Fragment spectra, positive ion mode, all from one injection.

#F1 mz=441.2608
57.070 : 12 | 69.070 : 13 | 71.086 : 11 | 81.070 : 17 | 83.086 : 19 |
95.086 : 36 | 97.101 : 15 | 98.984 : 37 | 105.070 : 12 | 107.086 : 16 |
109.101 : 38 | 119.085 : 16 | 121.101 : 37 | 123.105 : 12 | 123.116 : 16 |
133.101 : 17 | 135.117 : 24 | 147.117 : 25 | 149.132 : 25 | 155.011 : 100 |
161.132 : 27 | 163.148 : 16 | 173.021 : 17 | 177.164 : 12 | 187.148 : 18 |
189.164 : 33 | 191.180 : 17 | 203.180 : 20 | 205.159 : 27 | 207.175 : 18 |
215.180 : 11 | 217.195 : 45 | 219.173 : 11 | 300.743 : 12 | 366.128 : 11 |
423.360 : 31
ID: Tentatively the lipid LPG O-14:1 (C20H41O8P, [M+H]+). A better scan would help confirm this. It comes off at 5.9 min.
Peaks: m/z 217.195 C16H25+; m/z 215.180 C16H23+; m/z 207.175 C14H23O+; m/z 205.159 C14H21O+; m/z 203.180 C15H23+; m/z 191.180 C14H23+; m/z 189.164 C14H21+; m/z 187.148 C14H19+; m/z 177.164 C13H21+; m/z 173.021 C3H10O6P+; m/z 163.148 C12H19+; m/z 161.132 C12H17+; m/z 155.011 C3H8O5P+; m/z 149.132 C11H17+; m/z 147.117 C11H15+; m/z 135.117 C10H15+; m/z 133.101 C10H13+; m/z 123.116 C9H15+; m/z 121.101 C9H13+; m/z 119.085 C9H11+; m/z 109.101 C8H13+; m/z 107.086 C8H11+; m/z 105.070 C8H9+; m/z 98.984 H4O4P+; m/z 97.101 C7H13+; m/z 95.086 C7H11+; m/z 83.086 C6H11+; m/z 81.070 C6H9+; m/z 71.086 C5H11+; m/z 69.070 C5H9+; m/z 57.070 C4H9+

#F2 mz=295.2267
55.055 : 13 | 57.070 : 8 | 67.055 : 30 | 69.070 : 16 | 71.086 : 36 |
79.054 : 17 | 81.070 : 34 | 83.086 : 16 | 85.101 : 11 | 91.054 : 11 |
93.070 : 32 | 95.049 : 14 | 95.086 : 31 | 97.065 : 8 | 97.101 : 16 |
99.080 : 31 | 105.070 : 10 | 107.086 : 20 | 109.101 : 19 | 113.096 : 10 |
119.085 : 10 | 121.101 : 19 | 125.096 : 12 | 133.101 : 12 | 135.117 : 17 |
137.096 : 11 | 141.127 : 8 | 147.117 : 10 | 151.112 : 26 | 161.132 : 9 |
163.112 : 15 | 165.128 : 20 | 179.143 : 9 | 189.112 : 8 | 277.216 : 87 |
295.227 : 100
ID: Tentatively the lipid FA 18:3;O (C18H30O3, [M+H]+). It comes off at 6.0 min.
Peaks: m/z 295.227 precursor; m/z 277.216 C18H29O2+ loss of H2O; m/z 179.143 C12H19O+; m/z 165.128 C11H17O+; m/z 163.112 C11H15O+; m/z 161.132 C12H17+; m/z 151.112 C10H15O+; m/z 147.117 C11H15+; m/z 141.127 C9H17O+; m/z 137.096 C9H13O+; m/z 135.117 C10H15+; m/z 133.101 C10H13+; m/z 125.096 C8H13O+; m/z 121.101 C9H13+; m/z 119.085 C9H11+; m/z 113.096 C7H13O+; m/z 109.101 C8H13+; m/z 107.086 C8H11+; m/z 105.070 C8H9+; m/z 99.080 C6H11O+; m/z 97.101 C7H13+; m/z 97.065 C6H9O+; m/z 95.086 C7H11+; m/z 95.049 C6H7O+; m/z 93.070 C7H9+; m/z 91.054 C7H7+; m/z 85.101 C6H13+; m/z 83.086 C6H11+; m/z 81.070 C6H9+; m/z 79.054 C6H7+; m/z 71.086 C5H11+; m/z 69.070 C5H9+; m/z 67.055 C5H7+; m/z 57.070 C4H9+; m/z 55.055 C4H7+

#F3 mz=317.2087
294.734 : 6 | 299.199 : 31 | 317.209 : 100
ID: Tentatively the lipid FA 18:3;O (C18H30O3, [M+Na]+). Another ion of the same compound would help confirm this. It comes off at 6.0 min.
Peaks: m/z 317.209 precursor; m/z 299.199 C18H28NaO2+ loss of H2O

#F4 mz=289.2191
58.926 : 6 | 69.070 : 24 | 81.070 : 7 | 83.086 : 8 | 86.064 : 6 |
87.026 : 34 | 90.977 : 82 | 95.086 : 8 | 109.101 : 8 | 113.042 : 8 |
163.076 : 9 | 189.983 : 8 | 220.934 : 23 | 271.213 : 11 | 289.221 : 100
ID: By mass alone: 81.070 C6H9+, 69.070 C5H9+. It comes off at 6.0 min.

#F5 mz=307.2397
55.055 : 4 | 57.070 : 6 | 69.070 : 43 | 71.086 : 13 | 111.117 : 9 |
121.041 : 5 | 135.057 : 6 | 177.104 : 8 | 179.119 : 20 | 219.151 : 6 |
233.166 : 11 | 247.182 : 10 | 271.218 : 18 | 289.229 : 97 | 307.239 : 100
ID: Neutral losses: H2O to 289.229, 2 H2O to 271.218. By mass alone: 111.117 C8H15+, 71.086 C5H11+, 69.070 C5H9+, 57.070 C4H9+. Ranked ion formulas (unconfirmed): C16H36O3P+ (85% of fragment height). It comes off at 6.0 min.

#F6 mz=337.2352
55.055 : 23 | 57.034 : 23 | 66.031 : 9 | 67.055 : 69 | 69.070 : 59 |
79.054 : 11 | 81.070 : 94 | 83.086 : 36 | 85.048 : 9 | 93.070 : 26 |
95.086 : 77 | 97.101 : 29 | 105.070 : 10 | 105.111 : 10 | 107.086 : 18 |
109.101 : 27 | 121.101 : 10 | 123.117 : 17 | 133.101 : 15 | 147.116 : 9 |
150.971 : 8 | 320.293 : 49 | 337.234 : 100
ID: Best ion formula, uncertain: C18H34NaO4+. It comes off at 6.0 min.
Peaks: m/z 337.234 precursor; m/z 147.116 C11H15+; m/z 133.101 C10H13+; m/z 123.117 C9H15+; m/z 121.101 C9H13+; m/z 109.101 C8H13+; m/z 107.086 C8H11+; m/z 105.070 C8H9+; m/z 97.101 C7H13+; m/z 95.086 C7H11+; m/z 93.070 C7H9+; m/z 83.086 C6H11+; m/z 81.070 C6H9+; m/z 79.054 C6H7+; m/z 69.070 C5H9+; m/z 67.055 C5H7+; m/z 57.034 C3H5O+; m/z 55.055 C4H7+

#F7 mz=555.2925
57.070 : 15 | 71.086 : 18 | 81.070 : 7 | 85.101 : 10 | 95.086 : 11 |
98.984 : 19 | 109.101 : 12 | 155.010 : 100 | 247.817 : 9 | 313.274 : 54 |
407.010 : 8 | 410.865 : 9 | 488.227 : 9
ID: Tentatively the lipid LPI 16:0 (C25H49O12P, [M+H-H2O]+). It comes off at 6.1 min.
Peaks: m/z 313.274 C19H37O3+; m/z 155.010 C3H8O5P+; m/z 109.101 C8H13+; m/z 98.984 H4O4P+; m/z 95.086 C7H11+; m/z 85.101 C6H13+; m/z 81.070 C6H9+; m/z 71.086 C5H11+; m/z 57.070 C4H9+

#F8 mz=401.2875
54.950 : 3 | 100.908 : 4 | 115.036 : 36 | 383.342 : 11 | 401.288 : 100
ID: C20H42NaO6+; most likely C20H42O6 as [M+Na]+. No structure assigned. A better scan would help confirm this. It comes off at 6.1 min.
Peaks: m/z 401.288 precursor; m/z 115.036 C3H8NaO3+

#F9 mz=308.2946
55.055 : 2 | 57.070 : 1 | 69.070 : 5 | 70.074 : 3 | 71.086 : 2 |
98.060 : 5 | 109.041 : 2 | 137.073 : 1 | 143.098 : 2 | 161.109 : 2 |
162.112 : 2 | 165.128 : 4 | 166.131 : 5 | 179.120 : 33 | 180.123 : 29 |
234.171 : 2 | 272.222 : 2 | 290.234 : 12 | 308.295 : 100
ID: By mass alone: 165.128 C11H17O+, 98.060 C5H8NO+, 71.086 C5H11+, 69.070 C5H9+, 55.055 C4H7+. It comes off at 6.2 min.

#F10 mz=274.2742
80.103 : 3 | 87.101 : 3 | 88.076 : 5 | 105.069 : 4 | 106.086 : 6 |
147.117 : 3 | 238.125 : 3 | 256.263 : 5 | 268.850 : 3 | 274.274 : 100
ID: The ion is C16H36NO2+. It comes off at 6.2 min.

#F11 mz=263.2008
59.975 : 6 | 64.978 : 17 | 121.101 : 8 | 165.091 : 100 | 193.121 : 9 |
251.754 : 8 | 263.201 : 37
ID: Best ion formula, uncertain: C17H27O2+. It comes off at 6.3 min.
Peaks: m/z 263.201 precursor; m/z 165.091 C10H13O2+ loss of C7H14; m/z 121.101 C9H13+
Ranked candidates for C17H26O2 [M+H]+: 16% heptyl 4-propan-2-ylbenzoate, CCCCCCCOC(=O)c1ccc(C(C)C)cc1; 9% 2-butyl-2,5,7,8-tetramethyl-3,4-dihydrochromen-6-ol, CCCCC1(C)CCc2c(C)c(O)c(C)c(C)c2O1; 8% 2,2-dimethyl-4,7-di(propan-2-yl)-3,4-dihydrochromen-6-ol, CC(C)c1cc2c(cc1O)C(C(C)C)CC(C)(C)O2; 67% other

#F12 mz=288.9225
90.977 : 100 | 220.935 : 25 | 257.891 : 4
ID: Likely inorganic or metal-containing ion. It comes off at 6.3 min.

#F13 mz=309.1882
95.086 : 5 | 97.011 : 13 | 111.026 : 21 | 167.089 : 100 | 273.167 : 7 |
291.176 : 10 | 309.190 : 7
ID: Best ion formula, uncertain: C18H29O2S+. It comes off at 6.4 min.
Peaks: m/z 309.190 precursor; m/z 273.167 C18H25S+ loss of 2 H2O; m/z 167.089 C10H15S+; m/z 111.026 C6H7S+; m/z 97.011 C5H5S+; m/z 95.086 C7H11+

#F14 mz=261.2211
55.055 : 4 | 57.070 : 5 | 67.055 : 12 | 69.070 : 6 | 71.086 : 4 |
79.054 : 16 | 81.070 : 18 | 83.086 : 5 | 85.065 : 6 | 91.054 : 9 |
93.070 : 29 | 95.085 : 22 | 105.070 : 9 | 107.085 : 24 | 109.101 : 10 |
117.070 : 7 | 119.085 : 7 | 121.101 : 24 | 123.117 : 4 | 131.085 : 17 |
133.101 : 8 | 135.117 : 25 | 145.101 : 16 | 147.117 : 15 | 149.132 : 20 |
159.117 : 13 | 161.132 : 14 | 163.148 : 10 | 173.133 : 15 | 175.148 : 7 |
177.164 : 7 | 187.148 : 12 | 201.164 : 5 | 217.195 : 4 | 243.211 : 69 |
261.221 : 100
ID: Tentatively the lipid FA 18:3 (C18H30O2, [M+H-H2O]+). It comes off at 6.4 min.
Peaks: m/z 261.221 precursor; m/z 243.211 C18H27+ loss of H2O; m/z 217.195 C16H25+ loss of C2H4O; m/z 201.164 C15H21+ loss of C3H8O; m/z 187.148 C14H19+ loss of C4H10O; m/z 177.164 C13H21+ loss of C5H8O; m/z 175.148 C13H19+ loss of C5H10O; m/z 173.133 C13H17+ loss of C5H12O; m/z 163.148 C12H19+ loss of C6H10O; m/z 161.132 C12H17+; m/z 159.117 C12H15+; m/z 149.132 C11H17+; m/z 147.117 C11H15+; m/z 145.101 C11H13+; m/z 135.117 C10H15+; m/z 133.101 C10H13+; m/z 131.085 C10H11+; m/z 123.117 C9H15+; m/z 121.101 C9H13+; m/z 119.085 C9H11+; m/z 117.070 C9H9+; m/z 109.101 C8H13+; m/z 107.085 C8H11+; m/z 105.070 C8H9+; m/z 95.085 C7H11+; m/z 93.070 C7H9+; m/z 91.054 C7H7+; m/z 85.065 C5H9O+; m/z 83.086 C6H11+; m/z 81.070 C6H9+; m/z 79.054 C6H7+; m/z 71.086 C5H11+; m/z 69.070 C5H9+; m/z 67.055 C5H7+; m/z 57.070 C4H9+; m/z 55.055 C4H7+

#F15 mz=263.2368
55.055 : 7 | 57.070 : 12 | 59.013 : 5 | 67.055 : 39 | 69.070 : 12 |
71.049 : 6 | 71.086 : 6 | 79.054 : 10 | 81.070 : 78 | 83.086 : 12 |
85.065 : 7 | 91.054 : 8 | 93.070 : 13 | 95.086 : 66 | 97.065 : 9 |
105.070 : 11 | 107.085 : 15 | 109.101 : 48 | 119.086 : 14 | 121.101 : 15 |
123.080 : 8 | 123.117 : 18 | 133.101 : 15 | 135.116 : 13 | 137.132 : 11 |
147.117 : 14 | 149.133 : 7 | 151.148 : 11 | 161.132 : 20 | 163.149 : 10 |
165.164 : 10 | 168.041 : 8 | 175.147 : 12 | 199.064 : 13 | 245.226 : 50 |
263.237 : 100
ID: The ion is C18H31O+. Class: Fatty Acyls. It comes off at 6.4 min.
Peaks: m/z 263.237 precursor; m/z 245.226 C18H29+ loss of H2O; m/z 165.164 C12H21+ loss of C6H10O; m/z 163.149 C12H19+; m/z 161.132 C12H17+; m/z 151.148 C11H19+; m/z 149.133 C11H17+; m/z 147.117 C11H15+; m/z 137.132 C10H17+; m/z 135.116 C10H15+; m/z 133.101 C10H13+; m/z 123.117 C9H15+; m/z 123.080 C8H11O+; m/z 121.101 C9H13+; m/z 119.086 C9H11+; m/z 109.101 C8H13+; m/z 107.085 C8H11+; m/z 105.070 C8H9+; m/z 97.065 C6H9O+; m/z 95.086 C7H11+; m/z 93.070 C7H9+; m/z 91.054 C7H7+; m/z 85.065 C5H9O+; m/z 83.086 C6H11+; m/z 81.070 C6H9+; m/z 79.054 C6H7+; m/z 71.086 C5H11+; m/z 71.049 C4H7O+; m/z 69.070 C5H9+; m/z 67.055 C5H7+; m/z 57.070 C4H9+; m/z 55.055 C4H7+

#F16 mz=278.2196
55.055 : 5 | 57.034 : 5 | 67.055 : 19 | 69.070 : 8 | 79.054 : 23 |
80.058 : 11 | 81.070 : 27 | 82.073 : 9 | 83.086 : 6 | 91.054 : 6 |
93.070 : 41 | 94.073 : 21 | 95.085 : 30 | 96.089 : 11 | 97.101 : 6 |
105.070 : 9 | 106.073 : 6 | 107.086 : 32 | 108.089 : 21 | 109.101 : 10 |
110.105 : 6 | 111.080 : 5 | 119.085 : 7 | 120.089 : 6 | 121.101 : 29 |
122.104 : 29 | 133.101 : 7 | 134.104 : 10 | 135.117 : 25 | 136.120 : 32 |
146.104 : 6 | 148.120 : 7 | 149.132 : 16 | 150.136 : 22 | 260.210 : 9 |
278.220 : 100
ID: The ion is C18H29O2+. The selected precursor is its M+1 isotope peak. It comes off at 6.5 min.

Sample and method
Source given for the study: environmental samples
Mass spectrometer: Q Exactive
Run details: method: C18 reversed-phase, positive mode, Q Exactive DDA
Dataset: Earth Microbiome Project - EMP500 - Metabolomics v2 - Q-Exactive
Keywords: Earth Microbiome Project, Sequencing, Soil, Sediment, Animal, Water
